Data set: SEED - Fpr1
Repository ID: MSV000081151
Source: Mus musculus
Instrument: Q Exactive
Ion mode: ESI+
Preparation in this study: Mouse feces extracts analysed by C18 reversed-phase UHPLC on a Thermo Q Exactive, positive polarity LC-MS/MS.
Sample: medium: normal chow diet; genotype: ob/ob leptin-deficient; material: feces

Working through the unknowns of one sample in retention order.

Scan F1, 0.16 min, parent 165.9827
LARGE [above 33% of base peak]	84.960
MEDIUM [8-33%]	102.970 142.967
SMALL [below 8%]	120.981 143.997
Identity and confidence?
Likely inorganic or metal-containing ion.

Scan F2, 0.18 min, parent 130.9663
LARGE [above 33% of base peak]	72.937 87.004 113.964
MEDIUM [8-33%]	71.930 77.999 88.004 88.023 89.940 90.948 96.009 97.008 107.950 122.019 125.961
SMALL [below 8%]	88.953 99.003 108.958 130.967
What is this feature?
Likely iron adduct ion: FeC2H5NO2+.

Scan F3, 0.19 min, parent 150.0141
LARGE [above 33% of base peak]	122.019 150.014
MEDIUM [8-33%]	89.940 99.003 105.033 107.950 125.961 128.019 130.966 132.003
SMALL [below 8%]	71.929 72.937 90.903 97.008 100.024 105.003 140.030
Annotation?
Neutral losses: H2O to 132.003, CO to 122.019.

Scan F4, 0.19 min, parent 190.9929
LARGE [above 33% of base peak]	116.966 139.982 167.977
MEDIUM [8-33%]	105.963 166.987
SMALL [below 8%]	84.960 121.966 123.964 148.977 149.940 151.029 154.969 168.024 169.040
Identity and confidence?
Likely inorganic or metal-containing ion.

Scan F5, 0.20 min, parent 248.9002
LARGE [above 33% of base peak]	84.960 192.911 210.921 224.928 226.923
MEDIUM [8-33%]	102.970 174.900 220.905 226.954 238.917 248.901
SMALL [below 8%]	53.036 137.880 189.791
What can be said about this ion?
Likely inorganic or metal-containing ion.

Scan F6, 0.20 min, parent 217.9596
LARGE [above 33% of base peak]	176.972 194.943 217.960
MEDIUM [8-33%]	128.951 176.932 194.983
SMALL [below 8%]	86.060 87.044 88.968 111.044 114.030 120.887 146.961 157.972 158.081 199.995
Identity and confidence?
Likely inorganic or metal-containing ion.

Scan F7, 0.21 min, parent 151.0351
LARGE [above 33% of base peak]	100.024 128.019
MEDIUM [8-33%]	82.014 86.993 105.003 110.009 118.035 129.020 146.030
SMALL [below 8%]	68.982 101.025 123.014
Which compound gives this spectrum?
Likely magnesium adduct ion: MgC5H7N2O2+.

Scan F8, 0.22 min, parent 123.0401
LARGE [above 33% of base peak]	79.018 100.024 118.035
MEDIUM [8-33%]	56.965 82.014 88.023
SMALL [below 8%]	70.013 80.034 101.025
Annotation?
Likely magnesium adduct ion: MgC4H7N2O+. A better scan would help confirm this.

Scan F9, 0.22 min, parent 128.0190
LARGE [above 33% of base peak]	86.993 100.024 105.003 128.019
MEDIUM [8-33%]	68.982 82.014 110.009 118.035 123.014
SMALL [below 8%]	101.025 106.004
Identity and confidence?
Likely magnesium adduct ion: MgC3H6NO3+.

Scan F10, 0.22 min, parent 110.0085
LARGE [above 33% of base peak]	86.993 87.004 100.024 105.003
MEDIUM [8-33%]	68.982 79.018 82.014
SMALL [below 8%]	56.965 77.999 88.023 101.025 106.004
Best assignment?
Likely magnesium adduct ion: MgC3H4NO2+.

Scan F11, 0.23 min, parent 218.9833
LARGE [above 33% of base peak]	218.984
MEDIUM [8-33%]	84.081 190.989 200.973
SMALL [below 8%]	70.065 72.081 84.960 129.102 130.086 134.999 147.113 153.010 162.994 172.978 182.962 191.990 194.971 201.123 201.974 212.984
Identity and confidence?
Tentative composition C7H4N2NaO3S+. The call may need more than this one scan.
Annotated peaks: 218.984: C7H4N2NaO3S+ (precursor); 190.989: C6H4N2NaO2S+ (CO lost); 162.994: C5H4N2NaOS+ (C2O2 lost); 134.999: C4H4N2NaS+ (C3O3 lost)

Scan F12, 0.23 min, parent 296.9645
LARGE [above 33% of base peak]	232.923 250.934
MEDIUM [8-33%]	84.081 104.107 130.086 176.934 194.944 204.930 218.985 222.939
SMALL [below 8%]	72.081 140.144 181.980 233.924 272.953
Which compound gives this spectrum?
Likely inorganic or metal-containing ion.

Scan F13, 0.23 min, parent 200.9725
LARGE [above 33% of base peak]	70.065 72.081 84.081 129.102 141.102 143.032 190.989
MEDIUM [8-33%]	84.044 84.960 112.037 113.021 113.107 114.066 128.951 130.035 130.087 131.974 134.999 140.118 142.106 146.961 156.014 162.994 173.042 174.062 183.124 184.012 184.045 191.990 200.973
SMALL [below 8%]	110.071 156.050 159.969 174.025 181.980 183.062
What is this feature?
Likely iron adduct ion: FeC5H7NO4+. A better scan would help confirm this.

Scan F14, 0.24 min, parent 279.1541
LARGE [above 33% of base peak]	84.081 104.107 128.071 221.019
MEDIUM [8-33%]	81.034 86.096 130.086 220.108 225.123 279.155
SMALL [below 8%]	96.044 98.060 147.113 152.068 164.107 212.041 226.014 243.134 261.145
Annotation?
Ion C11H23N2O6+, likely [M+H]+ of C11H22N2O6; structure open. Class: Carboxylic acids and derivatives.
Annotated peaks: 279.155: C11H23N2O6+ (precursor); 261.145: C11H21N2O5+ (H2O lost); 243.134: C11H19N2O4+ (2 H2O lost); 225.123: C11H17N2O3+ (3 H2O lost); 164.107: C10H14NO+; 147.113: C6H15N2O2+; 130.086: C6H12NO2+; 128.071: C6H10NO2+; 104.107: C5H14NO+; 98.060: C5H8NO+; 96.044: C5H6NO+; 86.096: C5H12N+; 84.081: C5H10N+; 81.034: C5H5O+
Possible structures for C11H22N2O6 [M+H]+ (probability): NC(CCCCNCC(=O)C(O)C(O)CO)C(=O)O (0.40); NC(CCCCNCC1(O)OCC(O)C1O)C(=O)O (0.23); other (0.37)

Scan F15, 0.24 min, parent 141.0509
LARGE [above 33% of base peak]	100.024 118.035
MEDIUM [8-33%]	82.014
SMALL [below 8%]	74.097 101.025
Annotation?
Likely magnesium adduct ion: MgC4H9N2O2+.

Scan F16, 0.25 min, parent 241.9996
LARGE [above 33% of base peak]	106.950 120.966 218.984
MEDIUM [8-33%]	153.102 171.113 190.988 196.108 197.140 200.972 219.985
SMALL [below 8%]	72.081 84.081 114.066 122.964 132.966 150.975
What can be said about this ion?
Likely inorganic or metal-containing ion. A better scan would help confirm this.
